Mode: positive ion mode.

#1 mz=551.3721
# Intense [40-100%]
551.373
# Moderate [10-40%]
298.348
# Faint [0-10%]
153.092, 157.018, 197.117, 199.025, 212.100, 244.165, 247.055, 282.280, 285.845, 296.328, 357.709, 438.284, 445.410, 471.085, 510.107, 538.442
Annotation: No confident match or formula. Elutes at 528 s.

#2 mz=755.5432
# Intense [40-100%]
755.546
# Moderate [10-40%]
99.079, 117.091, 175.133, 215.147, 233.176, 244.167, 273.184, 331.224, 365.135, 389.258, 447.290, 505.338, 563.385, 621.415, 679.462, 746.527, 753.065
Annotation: Small ions: 117.091 C6H13O2+. Elutes at 504 s.

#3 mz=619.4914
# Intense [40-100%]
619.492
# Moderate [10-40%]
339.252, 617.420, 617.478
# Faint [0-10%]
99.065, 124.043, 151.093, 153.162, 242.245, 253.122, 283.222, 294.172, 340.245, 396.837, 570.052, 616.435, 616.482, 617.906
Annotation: Ion formula probably C38H67O6+. Elutes at 507 s.

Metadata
Organism: Homo sapiens
Mass spectrometer: maXis
Material: feces
Data set: Danone fermentation study
